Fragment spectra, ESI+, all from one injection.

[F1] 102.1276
58.095=54 58.065=999 [C3H8N+ loss of C3H8] 46.166=77 44.053=111 43.055=602 [C3H7+ loss of C3H9N]
Assignment: Ion formula C6H16N+; adduct and structure open. Likely class: Organonitrogen compounds. Confidence 1.00. Retention time: 83.7 min.

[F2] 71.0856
55.055=565 [C4H7+ loss of CH4] 43.055=999 [C3H7+ loss of C2H4] 41.039=839 [C3H5+ loss of C2H6]
Assignment: Ion formula C5H11+; adduct and structure open. This scan alone may not settle the call. Confidence 0.98. Retention time: 107.4 min.

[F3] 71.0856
44.049=114 43.055=754 [C3H7+ loss of C2H4] 41.040=999 [C3H5+ loss of C2H6]
Assignment: Ion formula C5H11+; adduct and structure open. Confidence 1.00. Retention time: 107.5 min.

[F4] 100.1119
83.083=205 81.978=220 72.081=317 [C4H10N+ loss of C2H4] 70.066=370 [C4H8N+ loss of C2H6] 57.053=288 55.054=300 [C4H7+ loss of C2H7N] 44.050=999 [C2H6N+ loss of C4H8] 43.018=313 41.040=187 [C3H5+ loss of C3H9N]
Assignment: Likely formula C6H13N ([M+H]+, ion C6H14N+). Confidence 0.82. Retention time: 107.6 min.

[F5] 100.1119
100.115=431 73.065=113 72.081=864 [C4H10N+ loss of C2H4] 72.046=114 55.934=302 55.053=999 [C4H7+ loss of C2H7N] 44.051=727 [C2H6N+ loss of C4H8] 41.039=544 [C3H5+ loss of C3H9N]
Assignment: Likely formula C6H13N ([M+H]+, ion C6H14N+). Confidence 0.87. Retention time: 108.3 min.

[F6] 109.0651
92.049=96 81.072=655 79.056=844 [C6H7+ loss of CH2O] 77.038=142 [C6H5+ loss of CH4O] 65.039=231 [C5H5+ loss of C2H4O] 53.039=590 [C4H5+ loss of C3H4O] 41.040=999 [C3H5+ loss of C4H4O]
Assignment: Likely formula C7H8O ([M+H]+, ion C7H9O+). Confidence 0.81. Retention time: 108.5 min.

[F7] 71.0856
55.103=58 43.700=41 43.055=866 [C3H7+ loss of C2H4] 41.062=41 41.039=999 [C3H5+ loss of C2H6]
Assignment: Ion formula C5H11+; adduct and structure open. This scan alone may not settle the call. Confidence 0.98. Retention time: 109.0 min.

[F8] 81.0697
81.071=175 [precursor] 79.055=586 77.039=230 66.048=75 55.056=161 [C4H7+ loss of C2H2] 53.040=628 [C4H5+ loss of C2H4] 51.025=69 [C4H3+ loss of C2H6] 41.040=999 [C3H5+ loss of C3H4]
Assignment: Best ion formula, uncertain: C6H9+. Confidence 0.73. Retention time: 111.2 min.

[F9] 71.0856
55.077=44 55.054=316 [C4H7+ loss of CH4] 53.040=506 43.055=379 [C3H7+ loss of C2H4] 41.039=999 [C3H5+ loss of C2H6]
Assignment: Ion formula C5H11+; adduct and structure open. Confidence 1.00. Retention time: 111.5 min.

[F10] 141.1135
141.112=127 112.087=630 [C5H10N3+ loss of CH3N] 85.074=520 56.047=118 55.056=166 [C4H7+ loss of C2H6N4] 42.034=999 [C2H4N+ loss of C4H9N3]
Assignment: [M+H]+ of C6H12N4, probably Methenamine, C1N2CN3CN1CN(C2)C3. Likely class: Diazinanes. Confidence 0.89. Retention time: 111.6 min.
Ranked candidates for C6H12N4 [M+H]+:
  Methenamine, C1N2CN3CN1CN(C2)C3: 89%
  not listed: 11%

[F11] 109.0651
81.070=698 [C6H9+ loss of CO] 81.056=191 80.051=196 79.093=46 79.055=999 [C6H7+ loss of CH2O] 66.046=351 65.073=42 65.039=936 [C5H5+ loss of C2H4O] 53.039=593 [C4H5+ loss of C3H4O] 41.038=658 [C3H5+ loss of C4H4O]
Assignment: Likely formula C7H8O ([M+H]+, ion C7H9O+). Confidence 0.79. Retention time: 111.6 min.

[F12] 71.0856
55.054=137 [C4H7+ loss of CH4] 53.039=184 43.056=999 [C3H7+ loss of C2H4] 42.051=102 42.043=251 42.033=187 41.040=957 [C3H5+ loss of C2H6]
Assignment: Ion formula C5H11+; adduct and structure open. This scan alone may not settle the call. Confidence 0.97. Retention time: 118.4 min.

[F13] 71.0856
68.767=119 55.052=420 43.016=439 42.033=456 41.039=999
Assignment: Ion formula C5H11+; adduct and structure open. This scan alone may not settle the call. Some main peaks are unassigned, so the spectrum may be mixed. Retention time: 118.8 min.

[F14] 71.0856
54.034=141 43.055=190 [C3H7+ loss of C2H4] 41.067=44 41.038=999 [C3H5+ loss of C2H6]
Assignment: Ion formula C5H11+; adduct and structure open. Confidence 1.00. Retention time: 119.0 min.

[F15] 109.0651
81.070=359 [C6H9+ loss of CO] 79.053=999 [C6H7+ loss of CH2O] 66.044=96 55.053=85 [C4H7+ loss of C3H2O] 53.039=140 [C4H5+ loss of C3H4O] 41.038=62 [C3H5+ loss of C4H4O]
Assignment: Likely formula C7H8O ([M+H]+, ion C7H9O+). Confidence 0.78. Retention time: 119.2 min.

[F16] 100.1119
100.109=230 83.078=69 72.080=44 71.074=355 58.029=139 57.071=508 [C4H9+ loss of C2H5N] 56.050=335 [C3H6N+ loss of C3H8] 55.054=999 [C4H7+ loss of C2H7N] 44.049=670 [C2H6N+ loss of C4H8] 43.042=393 43.018=361
Assignment: Likely formula C6H13N ([M+H]+, ion C6H14N+). Confidence 0.78. Retention time: 119.3 min.
Ranked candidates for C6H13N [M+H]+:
  3-methylpentan-2-imine, CCC(C)C(C)=N: 19%
  3-methylpentan-1-imine, CCC(C)CC=N: 9%
  not listed: 72%

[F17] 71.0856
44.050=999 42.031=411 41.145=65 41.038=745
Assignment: Ion formula C5H11+; adduct and structure open. Some main peaks are unassigned, so the spectrum may be mixed. Retention time: 119.9 min.

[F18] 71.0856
44.063=146 44.051=559 43.064=197 43.054=769 [C3H7+ loss of C2H4] 42.034=576 41.220=133 41.038=999 [C3H5+ loss of C2H6]
Assignment: Ion formula C5H11+; adduct and structure open. Confidence 0.99. Retention time: 120.0 min.

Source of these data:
Sample origin: Homo sapiens
Mass spectrometer: 6545 Q-TOF LC/MS
This injection: gradient duration: 120 min; dose: 10 uL injection
Title: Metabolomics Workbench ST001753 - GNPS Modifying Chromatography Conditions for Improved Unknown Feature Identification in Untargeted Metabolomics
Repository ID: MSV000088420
